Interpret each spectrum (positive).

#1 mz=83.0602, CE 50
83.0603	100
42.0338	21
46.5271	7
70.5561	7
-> The ion is C4H7N2+. This scan alone may not settle the call. Estimated probability 0.98. Eluted at 17.7 min.
Peak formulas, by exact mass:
- 83.0603 = precursor
- 42.0338 = C2H4N+ (loss of C2H3N)

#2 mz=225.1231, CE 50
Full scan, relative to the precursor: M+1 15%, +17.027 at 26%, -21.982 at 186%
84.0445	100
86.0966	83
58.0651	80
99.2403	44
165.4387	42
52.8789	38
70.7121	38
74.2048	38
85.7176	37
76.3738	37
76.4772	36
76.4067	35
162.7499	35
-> The ion is C11H17N2O3+. Much of the strong signal is not assigned to this ion. Eluted at 17.7 min.

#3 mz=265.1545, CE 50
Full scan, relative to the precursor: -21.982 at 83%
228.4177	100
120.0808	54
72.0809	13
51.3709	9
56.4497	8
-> Likely Phenylalanylvaline, CC(C)C(NC(=O)C(N)Cc1ccccc1)C(=O)O or a close isomer (C14H20N2O3, [M+H]+). Much of the strong signal is not assigned to this ion. Eluted at 17.7 min.

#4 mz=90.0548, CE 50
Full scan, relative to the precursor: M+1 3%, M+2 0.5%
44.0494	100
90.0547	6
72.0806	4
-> Ion C3H8NO2+, likely [M+H]+ of C3H7NO2; structure open. Estimated probability 0.81. Eluted at 17.7 min.
Peak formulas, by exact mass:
- 90.0547 = precursor
- 44.0494 = C2H6N+ (loss of CH2O2)
Possible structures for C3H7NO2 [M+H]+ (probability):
- Sarcosine, CNCC(=O)O 0.37
- other 0.63

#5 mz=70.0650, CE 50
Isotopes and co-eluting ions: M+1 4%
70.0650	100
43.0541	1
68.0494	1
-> The ion is C4H8N+. Estimated probability 0.99. Eluted at 17.7 min.
Peak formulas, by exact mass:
- 70.0650 = precursor
- 43.0541 = C3H7+ (loss of HCN)

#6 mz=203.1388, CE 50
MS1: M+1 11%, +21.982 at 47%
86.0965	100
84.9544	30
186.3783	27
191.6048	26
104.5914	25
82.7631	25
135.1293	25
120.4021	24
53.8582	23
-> Tentative composition C9H19N2O3+. Much of the strong signal is not assigned to this ion. Eluted at 17.7 min.

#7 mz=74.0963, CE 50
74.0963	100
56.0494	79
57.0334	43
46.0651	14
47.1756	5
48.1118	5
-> Ion C4H12N+, likely [M+H]+ of C4H11N; structure open. The spectrum may be mixed. Eluted at 17.8 min.

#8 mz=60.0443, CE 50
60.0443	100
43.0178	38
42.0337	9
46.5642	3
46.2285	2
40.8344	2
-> Likely Acetamide, CC(N)=O (C2H5NO, [M+H]+). Likely class: Carboximidic acids and derivatives. Estimated probability 0.81. Eluted at 17.7 min.
Peak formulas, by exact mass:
- 60.0443 = precursor
- 43.0178 = C2H3O+ (loss of NH3)
- 42.0337 = C2H4N+ (loss of H2O)
Possible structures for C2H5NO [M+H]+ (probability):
- Acetamide, CC(N)=O 0.81
- other 0.19

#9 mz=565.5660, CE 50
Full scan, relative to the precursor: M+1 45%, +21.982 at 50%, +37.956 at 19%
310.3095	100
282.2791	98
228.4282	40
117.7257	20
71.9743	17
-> The ion is C36H73N2O2+. Estimated probability 0.92. Eluted at 17.8 min.
Peak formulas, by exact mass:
- 310.3095 = C20H40NO+
- 282.2791 = C18H36NO+
Possible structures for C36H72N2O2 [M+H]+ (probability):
- N-[2-(hexadecanoylamino)ethyl]octadecanamide, CCCCCCCCCCCCCCCCCC(=O)NCCNC(=O)CCCCCCCCCCCCCCC 0.37
- N-[4-(hexadecanoylamino)butyl]hexadecanamide, CCCCCCCCCCCCCCCC(=O)NCCCCNC(=O)CCCCCCCCCCCCCCC 0.04
- other 0.59

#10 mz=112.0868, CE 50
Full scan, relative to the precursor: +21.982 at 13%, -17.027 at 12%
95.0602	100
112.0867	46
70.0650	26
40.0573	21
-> Ion C5H10N3+, likely [M+H]+ of C5H9N3; structure open. Estimated probability 0.83. Eluted at 17.8 min.
Peak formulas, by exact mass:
- 112.0867 = precursor
- 95.0602 = C5H7N2+ (loss of NH3)
- 70.0650 = C4H8N+ (loss of CH2N2)
Possible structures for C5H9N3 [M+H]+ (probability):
- Betazole, NCCc1ccn[nH]1 0.34
- other 0.66

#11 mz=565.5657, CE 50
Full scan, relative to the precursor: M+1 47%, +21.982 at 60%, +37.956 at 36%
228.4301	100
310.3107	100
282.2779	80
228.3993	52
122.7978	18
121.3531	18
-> The ion is C36H73N2O2+. Much of the strong signal is not assigned to this ion. Eluted at 17.7 min.

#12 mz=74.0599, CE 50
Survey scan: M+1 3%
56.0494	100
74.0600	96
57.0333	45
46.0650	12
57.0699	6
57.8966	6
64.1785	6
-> Ion C3H8NO+, likely [M+H]+ of C3H7NO; structure open. Estimated probability 0.89. Eluted at 17.7 min.
Peak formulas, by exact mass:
- 74.0600 = precursor
- 57.0333 = C3H5O+ (loss of NH3)
- 56.0494 = C3H6N+ (loss of H2O)
- 46.0650 = C2H8N+ (loss of CO)
Possible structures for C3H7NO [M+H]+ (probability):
- Aminoacetone, CC(=O)CN 0.39
- Propanamide, CCC(N)=O 0.09
- 2-aminoprop-2-en-1-ol, C=C(N)CO 0.03
- other 0.49

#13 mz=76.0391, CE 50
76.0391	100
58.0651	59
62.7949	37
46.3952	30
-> Tentative composition C2H6NO2+. This scan alone may not settle the call. Eluted at 17.8 min.

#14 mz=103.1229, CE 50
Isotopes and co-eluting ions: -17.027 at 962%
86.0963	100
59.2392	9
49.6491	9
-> Likely Cadaverine, NCCCCCN (C5H14N2, [M+H]+). Likely class: Organonitrogen compounds. This scan alone may not settle the call. Estimated probability 0.85. Eluted at 17.7 min.
Peak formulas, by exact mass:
- 86.0963 = C5H12N+ (loss of NH3)
Possible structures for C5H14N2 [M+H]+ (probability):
- Cadaverine, NCCCCCN 0.85
- other 0.15

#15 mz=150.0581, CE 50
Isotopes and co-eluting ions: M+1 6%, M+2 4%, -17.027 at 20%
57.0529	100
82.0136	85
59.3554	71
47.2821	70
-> The ion is C5H12NO2S+. This scan alone may not settle the call. Much of the strong signal is not assigned to this ion. Eluted at 17.7 min.

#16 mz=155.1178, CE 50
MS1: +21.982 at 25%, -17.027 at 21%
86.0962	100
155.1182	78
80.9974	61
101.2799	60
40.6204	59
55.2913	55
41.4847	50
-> The ion is C8H15N2O+. This scan alone may not settle the call. Much of the strong signal is not assigned to this ion. Eluted at 17.7 min.

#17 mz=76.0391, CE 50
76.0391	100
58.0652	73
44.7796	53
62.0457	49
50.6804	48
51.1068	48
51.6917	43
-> Tentative composition C2H6NO2+. This scan alone may not settle the call. Much of the strong signal is not assigned to this ion. Eluted at 17.7 min.

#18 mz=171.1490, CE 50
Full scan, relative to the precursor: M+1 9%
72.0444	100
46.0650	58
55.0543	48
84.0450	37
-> Ion C9H19N2O+, likely [M+H]+ of C9H18N2O; structure open. Likely class: Organic carbonic acids and derivatives. Estimated probability 0.90. Eluted at 17.7 min.
Peak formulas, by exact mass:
- 84.0450 = C4H6NO+ (loss of C5H13N)
- 72.0444 = C3H6NO+ (loss of C6H13N)
- 55.0543 = C4H7+
- 46.0650 = C2H8N+
Possible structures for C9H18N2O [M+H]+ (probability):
- 1-Cyclohexyl-3-ethylurea, CCNC(=O)NC1CCCCC1 0.15
- other 0.85

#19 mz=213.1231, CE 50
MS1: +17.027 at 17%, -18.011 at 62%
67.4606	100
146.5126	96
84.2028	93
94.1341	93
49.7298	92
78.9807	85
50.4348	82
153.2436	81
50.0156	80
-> The ion is C10H17N2O3+. This scan alone may not settle the call. Much of the strong signal is not assigned to this ion. Eluted at 17.7 min.

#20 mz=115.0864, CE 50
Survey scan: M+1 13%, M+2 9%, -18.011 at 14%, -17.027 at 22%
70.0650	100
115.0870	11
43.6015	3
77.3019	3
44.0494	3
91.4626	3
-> The ion is C5H11N2O+. Estimated probability 1.00. Eluted at 17.7 min.
Peak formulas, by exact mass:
- 115.0870 = precursor
- 70.0650 = C4H8N+ (loss of CH3NO)
Possible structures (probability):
- 3-aminopiperidin-2-one, NC1CCCNC1=O as [M+H]+ 0.22
- Ornithine, NCCCC(N)C(=O)O as [M+H-H2O]+ 0.16
- prolinamide, NC(=O)C1CCCN1 as [M+H]+ 0.04
- other 0.58

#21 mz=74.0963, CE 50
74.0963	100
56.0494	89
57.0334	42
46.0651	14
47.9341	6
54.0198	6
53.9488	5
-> Tentative composition C4H12N+. This scan alone may not settle the call. The spectrum may be mixed. Eluted at 17.7 min.

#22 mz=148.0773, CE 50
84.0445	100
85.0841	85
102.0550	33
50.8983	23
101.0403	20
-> No confident match or formula. The spectrum may be mixed. Eluted at 17.8 min.

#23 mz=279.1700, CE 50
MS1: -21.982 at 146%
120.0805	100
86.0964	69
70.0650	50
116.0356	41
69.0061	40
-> Ion C15H23N2O3+, likely [M+H]+ of C15H22N2O3; structure open. Likely class: Carboxylic acids and derivatives. Estimated probability 0.91. Eluted at 17.7 min.
Peak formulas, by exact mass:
- 120.0805 = C8H10N+
- 86.0964 = C5H12N+
- 70.0650 = C4H8N+
Possible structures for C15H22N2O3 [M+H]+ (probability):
- H-Leu-Phe-OH, CC(C)CC(N)C(=O)NC(Cc1ccccc1)C(=O)O 0.29
- other 0.71

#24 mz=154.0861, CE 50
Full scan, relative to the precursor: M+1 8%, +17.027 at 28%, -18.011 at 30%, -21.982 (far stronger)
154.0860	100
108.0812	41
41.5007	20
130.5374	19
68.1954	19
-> The ion is C8H12NO2+. This scan alone may not settle the call. Eluted at 17.7 min.

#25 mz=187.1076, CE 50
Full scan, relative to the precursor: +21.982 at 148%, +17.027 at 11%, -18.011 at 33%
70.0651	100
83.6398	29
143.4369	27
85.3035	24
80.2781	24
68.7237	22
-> The ion is C8H15N2O3+. This scan alone may not settle the call. Much of the strong signal is not assigned to this ion. Eluted at 17.7 min.

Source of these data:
MS platform: Thermo Orbitrap Exploris 240
Sample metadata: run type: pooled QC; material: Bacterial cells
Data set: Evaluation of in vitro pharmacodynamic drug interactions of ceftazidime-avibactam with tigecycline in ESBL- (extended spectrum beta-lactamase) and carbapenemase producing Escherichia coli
